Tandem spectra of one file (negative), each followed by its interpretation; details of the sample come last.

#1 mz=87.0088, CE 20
strong (>30%): 87.0088 [C3H3O3- precursor]
weak (<5%): 59.0138 [C2H3O2-] 68.5512 69.8269
Interpretation: Likely formula C3H4O3 ([M-H]-, ion C3H3O3-). A better scan would help confirm this. Retention 304 s.
Chance of each structure for C3H4O3 [M-H]-: Pyruvic acid, CC(=O)C(=O)O (0.32) | 2-hydroxyoxirane-2-carbaldehyde, O=CC1(O)CO1 (0.05) | something else (0.63)

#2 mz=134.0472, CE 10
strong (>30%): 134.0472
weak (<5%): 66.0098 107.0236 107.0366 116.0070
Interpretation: The ion is C5H4N5-. Retention 306 s.

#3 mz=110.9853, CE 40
strong (>30%): 78.9591 [O3P- metaphosphate]
medium (5-30%): 67.0190 110.9853 [CH4O4P- precursor]
Interpretation: [M-H]- of CH5O4P, probably Methyl dihydrogen phosphate, COP(=O)(O)O. The spectrum may be mixed. Retention 306 s.
Chance of each structure for CH5O4P [M-H]-: Methyl dihydrogen phosphate, COP(=O)(O)O (0.74) | something else (0.26)

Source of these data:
Instrument: Thermo Orbitrap Exploris 120
Run type: pooled QC
Sample: material: Colon; chromatography: HILIC; Premier ZHILIC column (2.1 × 100 mm, 1.7 μm)
Title: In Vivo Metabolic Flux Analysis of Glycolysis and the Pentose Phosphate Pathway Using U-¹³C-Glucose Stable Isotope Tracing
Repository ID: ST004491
